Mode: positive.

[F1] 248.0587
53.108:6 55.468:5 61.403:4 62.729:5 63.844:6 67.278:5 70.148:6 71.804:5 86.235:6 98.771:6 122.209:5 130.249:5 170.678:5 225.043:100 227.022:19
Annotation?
Likely siloxane background ion. Confidence 0.95. Retention 144 s.

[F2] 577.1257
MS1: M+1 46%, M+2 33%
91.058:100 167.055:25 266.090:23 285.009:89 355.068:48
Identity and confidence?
Likely siloxane background ion. This scan alone may not settle the call. Confidence 0.93. Retention 145 s.

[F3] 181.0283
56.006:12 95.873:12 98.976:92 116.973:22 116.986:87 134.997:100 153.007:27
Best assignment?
Reads as calcium adduct ion (CaC6H9N2O2+). Confidence 0.89. Retention 146 s.

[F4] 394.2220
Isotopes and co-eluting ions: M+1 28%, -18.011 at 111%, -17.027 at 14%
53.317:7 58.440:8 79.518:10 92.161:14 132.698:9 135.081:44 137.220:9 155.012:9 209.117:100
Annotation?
[M+NH4]+ of C21H28O6, probably Bisphenol A bis(2,3-dihydroxypropyl) ether, CC(C)(c1ccc(OCC(O)CO)cc1)c1ccc(OCC(O)CO)cc1. Class: Benzene and substituted derivatives. Confidence 0.74. Retention 136 s.
Peak assignments: 209.117 = C12H17O3+ (*C(C)(C)c1ccc(OCC(O)CO)cc1); 135.081 = C9H11O+
Structure candidates for C21H28O6 [M+NH4]+, most likely first: 0.74 Bisphenol A bis(2,3-dihydroxypropyl) ether, CC(C)(c1ccc(OCC(O)CO)cc1)c1ccc(OCC(O)CO)cc1; 0.26 something else

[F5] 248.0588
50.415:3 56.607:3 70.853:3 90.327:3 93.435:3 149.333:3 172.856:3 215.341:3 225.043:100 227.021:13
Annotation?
Likely siloxane background ion. This scan alone may not settle the call. Confidence 0.93. Retention 134 s.

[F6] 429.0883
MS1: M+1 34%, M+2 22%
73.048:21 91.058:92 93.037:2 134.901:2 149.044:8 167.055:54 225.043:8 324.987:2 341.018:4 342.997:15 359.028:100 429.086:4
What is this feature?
Likely siloxane background ion. Confidence 0.95. Retention 143 s.

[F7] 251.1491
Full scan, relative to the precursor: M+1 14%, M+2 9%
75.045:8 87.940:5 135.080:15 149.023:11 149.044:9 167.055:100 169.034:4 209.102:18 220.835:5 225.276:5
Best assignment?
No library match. No formula scored well. Precursor loses C3H6 to 209.102. Retention 145 s.

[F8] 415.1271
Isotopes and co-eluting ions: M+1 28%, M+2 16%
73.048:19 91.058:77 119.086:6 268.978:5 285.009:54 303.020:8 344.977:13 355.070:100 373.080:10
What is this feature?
Likely siloxane background ion. Confidence 0.95. Retention 133 s.

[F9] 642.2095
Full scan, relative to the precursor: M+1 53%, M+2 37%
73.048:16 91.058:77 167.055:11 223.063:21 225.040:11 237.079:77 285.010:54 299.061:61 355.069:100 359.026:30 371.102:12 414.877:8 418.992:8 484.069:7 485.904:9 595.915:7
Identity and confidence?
Likely siloxane background ion. Confidence 0.95. Retention 141 s.

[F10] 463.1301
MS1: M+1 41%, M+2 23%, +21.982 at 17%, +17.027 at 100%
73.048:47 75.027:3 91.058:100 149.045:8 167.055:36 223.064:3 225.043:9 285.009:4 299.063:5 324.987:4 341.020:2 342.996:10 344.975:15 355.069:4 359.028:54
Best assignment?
Ion formula probably C23H22F3N2O3S+. Class: Organooxygen compounds. Confidence 0.90. Retention 141 s.
Peak assignments: 359.028 = C17H9F2N2O3S+ (loss of C6H13F); 355.069 = C19H10F3N2O2+ (loss of C4H12OS); 91.058 = C4H11S+

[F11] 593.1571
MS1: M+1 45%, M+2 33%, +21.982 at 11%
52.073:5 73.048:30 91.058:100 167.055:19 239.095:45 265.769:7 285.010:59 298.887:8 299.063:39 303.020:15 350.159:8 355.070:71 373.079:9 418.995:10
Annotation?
Likely siloxane background ion. Confidence 0.95. Retention 141 s.

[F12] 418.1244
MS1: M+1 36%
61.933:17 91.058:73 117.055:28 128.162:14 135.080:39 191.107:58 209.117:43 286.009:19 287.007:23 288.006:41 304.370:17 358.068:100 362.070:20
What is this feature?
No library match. Candidate ion formulas, none certain: C21H25NO4PS+, score 0.33. Retention 131 s.

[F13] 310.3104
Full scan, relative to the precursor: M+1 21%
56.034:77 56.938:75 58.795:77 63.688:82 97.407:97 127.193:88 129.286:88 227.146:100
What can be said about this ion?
Ion formula probably C20H40NO+. Some main peaks are unassigned, so the spectrum may be mixed. Retention 143 s.

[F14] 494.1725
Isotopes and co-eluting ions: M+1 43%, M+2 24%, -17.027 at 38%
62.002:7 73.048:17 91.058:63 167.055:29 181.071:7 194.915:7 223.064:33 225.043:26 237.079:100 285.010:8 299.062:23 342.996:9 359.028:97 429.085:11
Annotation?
Likely siloxane background ion. Confidence 0.95. Retention 132 s.

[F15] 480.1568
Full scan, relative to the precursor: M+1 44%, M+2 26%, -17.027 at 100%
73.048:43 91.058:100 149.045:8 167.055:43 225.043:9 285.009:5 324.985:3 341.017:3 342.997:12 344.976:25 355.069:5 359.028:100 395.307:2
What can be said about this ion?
Likely siloxane background ion. Confidence 0.95. Retention 141 s.

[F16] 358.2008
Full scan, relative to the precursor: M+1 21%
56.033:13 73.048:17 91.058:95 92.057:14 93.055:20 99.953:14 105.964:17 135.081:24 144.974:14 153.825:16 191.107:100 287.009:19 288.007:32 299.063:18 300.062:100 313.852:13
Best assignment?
[M+NH4]+ of C21H24O4: Bisphenol A diglycidyl ether, CC(C)(c1ccc(OCC2CO2)cc1)c1ccc(OCC2CO2)cc1. Some main peaks are unassigned, so the spectrum may be mixed. Retention 145 s.

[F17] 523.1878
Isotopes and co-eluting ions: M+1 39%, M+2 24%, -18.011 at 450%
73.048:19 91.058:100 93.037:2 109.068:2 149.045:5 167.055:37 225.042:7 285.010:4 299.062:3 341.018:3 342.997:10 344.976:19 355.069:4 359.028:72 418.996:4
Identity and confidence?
Likely siloxane background ion. Confidence 0.95. Retention 140 s.

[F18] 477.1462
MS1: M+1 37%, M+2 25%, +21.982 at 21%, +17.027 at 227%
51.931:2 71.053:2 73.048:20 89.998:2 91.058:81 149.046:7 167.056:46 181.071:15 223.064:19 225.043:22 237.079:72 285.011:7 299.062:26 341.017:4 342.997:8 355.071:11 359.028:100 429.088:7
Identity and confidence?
Likely siloxane background ion. Confidence 0.95. Retention 137 s.

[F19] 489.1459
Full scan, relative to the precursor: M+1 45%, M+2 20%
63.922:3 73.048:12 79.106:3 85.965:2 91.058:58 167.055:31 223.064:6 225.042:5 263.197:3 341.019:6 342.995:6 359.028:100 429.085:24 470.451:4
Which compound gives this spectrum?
Likely siloxane background ion. Confidence 0.95. Retention 141 s.

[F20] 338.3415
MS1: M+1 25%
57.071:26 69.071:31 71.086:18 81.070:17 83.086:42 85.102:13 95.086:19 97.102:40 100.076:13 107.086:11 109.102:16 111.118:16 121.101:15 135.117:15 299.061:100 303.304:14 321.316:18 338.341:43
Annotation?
The ion is C22H44NO+. Class: Fatty Acyls. Confidence 1.00. Retention 137 s.
Peak assignments: 338.341 = C22H44NO+ (precursor); 321.316 = C22H41O+ (loss of NH3); 303.304 = C22H39+ (loss of H2O + NH3); 135.117 = C10H15+; 121.101 = C9H13+; 111.118 = C8H15+; 109.102 = C8H13+; 107.086 = C8H11+; 100.076 = C5H10NO+; 97.102 = C7H13+; 95.086 = C7H11+; 85.102 = C6H13+; 83.086 = C6H11+; 81.070 = C6H9+; 71.086 = C5H11+; 69.071 = C5H9+; 57.071 = C4H9+

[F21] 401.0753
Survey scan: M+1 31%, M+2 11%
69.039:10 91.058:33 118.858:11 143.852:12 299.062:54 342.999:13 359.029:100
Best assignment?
Likely siloxane background ion. Confidence 0.95. Retention 139 s.

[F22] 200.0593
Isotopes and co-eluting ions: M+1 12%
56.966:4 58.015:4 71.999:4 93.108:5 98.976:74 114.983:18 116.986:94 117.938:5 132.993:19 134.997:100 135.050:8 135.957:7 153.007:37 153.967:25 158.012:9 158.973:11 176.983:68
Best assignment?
Reads as calcium adduct ion (CaC8H13N2Na+). Confidence 0.68. Retention 139 s.

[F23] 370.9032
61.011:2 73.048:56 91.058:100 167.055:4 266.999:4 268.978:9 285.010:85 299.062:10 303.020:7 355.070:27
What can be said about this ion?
Likely siloxane background ion. Confidence 0.95. The spectrum may be mixed. Retention 133 s.

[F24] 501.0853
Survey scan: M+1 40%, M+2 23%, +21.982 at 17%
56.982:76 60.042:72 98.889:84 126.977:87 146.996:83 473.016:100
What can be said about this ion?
Ion formula probably C23H21F3KN2O3S+. Another ion of the same compound would help confirm this. Some main peaks are unassigned, so the spectrum may be mixed. Retention 144 s.

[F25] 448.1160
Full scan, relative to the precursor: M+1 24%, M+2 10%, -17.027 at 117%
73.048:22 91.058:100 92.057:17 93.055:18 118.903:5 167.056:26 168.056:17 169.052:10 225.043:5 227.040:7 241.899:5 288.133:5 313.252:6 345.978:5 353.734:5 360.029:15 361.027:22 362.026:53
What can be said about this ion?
Likely metal adduct ion. Confidence 0.54. Retention 142 s.

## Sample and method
Source: Homo sapiens
Mass spectrometer: Thermo Scientific Q Exactive Orbitrap
Material: cerebrospinal fluid
Treatment: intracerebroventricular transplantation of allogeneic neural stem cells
Time: 12 months after transplantation
Method: lipidomics positive mode
Clinical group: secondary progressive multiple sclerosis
Sample metadata: time group: FU12
Project: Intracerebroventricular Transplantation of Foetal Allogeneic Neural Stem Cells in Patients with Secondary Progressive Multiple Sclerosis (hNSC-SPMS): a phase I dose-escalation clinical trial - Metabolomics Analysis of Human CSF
